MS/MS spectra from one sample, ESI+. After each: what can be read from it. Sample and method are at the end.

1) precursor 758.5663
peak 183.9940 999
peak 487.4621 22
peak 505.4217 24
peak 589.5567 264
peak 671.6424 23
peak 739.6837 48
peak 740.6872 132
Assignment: Best ion formula, uncertain: C42H81NO8P+. Class: Glycerophospholipids. A better scan would help confirm this. tR 20.0 min.

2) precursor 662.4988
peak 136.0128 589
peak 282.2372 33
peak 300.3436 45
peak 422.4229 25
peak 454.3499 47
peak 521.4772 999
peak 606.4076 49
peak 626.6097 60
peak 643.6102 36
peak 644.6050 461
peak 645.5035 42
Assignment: Reads as inorganic or metal-containing ion. A better scan would help confirm this. tR 20.0 min.

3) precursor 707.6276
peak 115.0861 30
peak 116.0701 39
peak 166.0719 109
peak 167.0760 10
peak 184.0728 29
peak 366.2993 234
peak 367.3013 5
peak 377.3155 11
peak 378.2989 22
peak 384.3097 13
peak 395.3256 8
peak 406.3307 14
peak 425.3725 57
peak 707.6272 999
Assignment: By mass alone: 166.0719 C6H8N5O+, 116.0701 C5H10NO2+, 115.0861 C5H11N2O+. tR 20.0 min.

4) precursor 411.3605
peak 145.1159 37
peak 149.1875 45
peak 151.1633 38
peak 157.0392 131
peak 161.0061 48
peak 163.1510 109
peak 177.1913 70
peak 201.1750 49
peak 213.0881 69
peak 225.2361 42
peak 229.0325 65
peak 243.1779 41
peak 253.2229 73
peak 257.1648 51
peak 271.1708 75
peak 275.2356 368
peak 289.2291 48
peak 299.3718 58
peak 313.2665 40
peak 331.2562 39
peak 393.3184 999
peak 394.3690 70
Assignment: Best ion formula, uncertain: C29H47O+. A better scan would help confirm this. tR 20.0 min.

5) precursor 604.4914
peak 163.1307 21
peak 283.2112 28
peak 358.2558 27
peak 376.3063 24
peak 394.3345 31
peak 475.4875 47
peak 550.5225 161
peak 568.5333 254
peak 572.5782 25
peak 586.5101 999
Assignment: The ion is C37H66NO5+. A better scan would help confirm this. Much of the strong signal is not assigned to this ion. tR 20.0 min.

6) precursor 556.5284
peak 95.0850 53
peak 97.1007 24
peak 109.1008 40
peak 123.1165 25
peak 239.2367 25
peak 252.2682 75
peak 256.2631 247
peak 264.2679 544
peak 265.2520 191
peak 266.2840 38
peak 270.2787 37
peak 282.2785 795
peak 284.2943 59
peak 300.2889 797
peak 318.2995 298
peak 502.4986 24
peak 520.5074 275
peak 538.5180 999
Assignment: Likely the lipid Cer 34:0;O3 (C34H69NO4, [M+H]+). tR 20.1 min.
Assigned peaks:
- 95.0850 C7H11+
- 109.1008 C8H13+
- 252.2682 C17H34N+
- 256.2631 C16H34NO+
- 264.2679 C18H34N+
- 265.2520 C18H33O+
- 282.2785 C18H36NO+
- 284.2943 C18H38NO+
- 300.2889 C18H38NO2+
- 318.2995 C18H40NO3+
- 520.5074 C34H66NO2+
- 538.5180 C34H68NO3+

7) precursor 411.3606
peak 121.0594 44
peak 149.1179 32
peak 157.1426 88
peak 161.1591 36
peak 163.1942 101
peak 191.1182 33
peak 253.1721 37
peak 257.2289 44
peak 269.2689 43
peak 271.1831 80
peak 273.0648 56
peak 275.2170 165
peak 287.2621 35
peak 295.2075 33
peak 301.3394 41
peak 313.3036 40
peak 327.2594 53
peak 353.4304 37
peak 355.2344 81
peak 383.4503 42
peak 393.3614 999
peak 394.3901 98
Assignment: Best ion formula, uncertain: C29H47O+. A better scan would help confirm this. tR 20.2 min.

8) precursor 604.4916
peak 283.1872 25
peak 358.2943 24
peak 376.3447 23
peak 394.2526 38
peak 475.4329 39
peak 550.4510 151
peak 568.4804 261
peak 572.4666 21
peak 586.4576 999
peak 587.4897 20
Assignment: The ion is C37H66NO5+. Class: Prenol lipids. A better scan would help confirm this. tR 20.2 min.
Assigned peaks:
- 586.4576 C37H62O5+•

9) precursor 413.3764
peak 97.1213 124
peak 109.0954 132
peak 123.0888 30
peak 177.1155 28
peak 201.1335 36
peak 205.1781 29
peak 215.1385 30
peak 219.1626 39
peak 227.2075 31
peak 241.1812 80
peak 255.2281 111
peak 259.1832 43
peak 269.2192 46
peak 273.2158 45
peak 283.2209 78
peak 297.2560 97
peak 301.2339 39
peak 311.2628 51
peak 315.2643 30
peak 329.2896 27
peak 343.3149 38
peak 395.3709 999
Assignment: Best ion formula, uncertain: C29H49O+. tR 20.2 min.

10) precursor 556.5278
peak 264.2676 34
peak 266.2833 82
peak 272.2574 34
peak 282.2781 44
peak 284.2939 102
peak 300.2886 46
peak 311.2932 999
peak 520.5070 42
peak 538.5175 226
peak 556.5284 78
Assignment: Ion C34H70NO4+, likely [M+H]+ of C34H69NO4; structure open. Class: Sphingolipids. tR 20.3 min.
Assigned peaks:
- 266.2833 C18H36N+
- 282.2781 C18H36NO+
- 284.2939 C18H38NO+
- 300.2886 C18H38NO2+
- 311.2932 C20H39O2+
- 520.5070 C34H66NO2+
- 538.5175 C34H68NO3+
- 556.5284 C34H70NO4+ (precursor)

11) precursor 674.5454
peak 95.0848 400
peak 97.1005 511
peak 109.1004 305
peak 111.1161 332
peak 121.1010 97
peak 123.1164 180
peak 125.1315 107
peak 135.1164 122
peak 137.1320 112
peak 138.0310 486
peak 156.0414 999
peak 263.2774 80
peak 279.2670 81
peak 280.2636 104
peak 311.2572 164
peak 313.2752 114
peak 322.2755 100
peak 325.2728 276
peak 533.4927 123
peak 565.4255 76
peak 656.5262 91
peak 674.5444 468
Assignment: Ion C38H77NO6P+, likely [M+H]+ of C38H76NO6P; structure open. tR 20.3 min.
Assigned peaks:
- 95.0848 C7H11+
- 97.1005 C7H13+
- 109.1004 C8H13+
- 111.1161 C8H15+
- 121.1010 C9H13+
- 123.1164 C9H15+
- 125.1315 C9H17+
- 135.1164 C10H15+
- 137.1320 C10H17+
- 138.0310 C3H9NO3P+
- 156.0414 C3H11NO4P+
- 279.2670 C19H35O+
- 311.2572 C19H35O3+
- 313.2752 C22H35N+•
- 325.2728 C20H37O3+
- 533.4927 C35H65O3+
- 674.5444 C38H77NO6P+ (precursor)

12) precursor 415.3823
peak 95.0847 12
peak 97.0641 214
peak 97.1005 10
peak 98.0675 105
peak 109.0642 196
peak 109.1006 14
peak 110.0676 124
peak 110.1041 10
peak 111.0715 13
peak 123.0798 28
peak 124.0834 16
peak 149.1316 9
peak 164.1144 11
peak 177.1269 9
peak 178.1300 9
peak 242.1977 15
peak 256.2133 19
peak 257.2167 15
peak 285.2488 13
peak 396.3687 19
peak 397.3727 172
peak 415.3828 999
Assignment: Neutral losses: H2O to 397.3727. By mass alone: 123.0798 C8H11O+, 109.1006 C8H13+, 109.0642 C7H9O+, 97.0641 C6H9O+, 95.0847 C7H11+. tR 20.3 min.

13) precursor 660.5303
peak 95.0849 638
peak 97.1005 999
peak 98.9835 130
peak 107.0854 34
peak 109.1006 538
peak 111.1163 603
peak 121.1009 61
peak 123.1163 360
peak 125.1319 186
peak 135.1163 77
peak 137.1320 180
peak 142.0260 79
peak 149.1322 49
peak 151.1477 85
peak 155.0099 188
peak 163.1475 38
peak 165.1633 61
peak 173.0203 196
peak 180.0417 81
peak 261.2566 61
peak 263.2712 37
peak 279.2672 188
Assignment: Best ion formula, uncertain: C37H75NO6P+. Class: Glycerophospholipids. tR 20.4 min.
Assigned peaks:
- 95.0849 C7H11+
- 97.1005 C7H13+
- 98.9835 H4O4P+
- 109.1006 C8H13+
- 111.1163 C8H15+
- 121.1009 C9H13+
- 123.1163 C9H15+
- 125.1319 C9H17+
- 135.1163 C10H15+
- 137.1320 C10H17+
- 142.0260 C2H9NO4P+
- 149.1322 C11H17+
- 151.1477 C11H19+
- 155.0099 C3H8O5P+
- 165.1633 C12H21+
- 173.0203 C3H10O6P+
- 180.0417 C5H11NO4P+
- 261.2566 C19H33+
- 279.2672 C19H35O+

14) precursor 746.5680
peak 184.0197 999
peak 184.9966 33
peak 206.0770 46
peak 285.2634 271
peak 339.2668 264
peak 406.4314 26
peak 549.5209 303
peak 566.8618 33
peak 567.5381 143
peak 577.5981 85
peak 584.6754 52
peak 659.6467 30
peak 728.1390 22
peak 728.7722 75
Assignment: Best ion formula, uncertain: C41H81NO8P+. A better scan would help confirm this. tR 20.4 min.

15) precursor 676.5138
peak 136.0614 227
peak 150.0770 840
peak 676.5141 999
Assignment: Reads as inorganic or metal-containing ion. A better scan would help confirm this. tR 20.5 min.

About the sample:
Source given for the study: soil microbial community
Mass spectrometer: LTQ Orbitrap Velos Pro
Preparation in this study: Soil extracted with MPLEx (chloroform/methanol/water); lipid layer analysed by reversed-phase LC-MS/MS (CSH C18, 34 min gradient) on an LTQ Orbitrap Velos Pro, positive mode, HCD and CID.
Sample: treatment: rewetting with water to 19% gravimetric water; method: LC-MS/MS positive mode, reversed-phase lipidomics; material: arid grassland soil; time: 30 min after wet-up
Study: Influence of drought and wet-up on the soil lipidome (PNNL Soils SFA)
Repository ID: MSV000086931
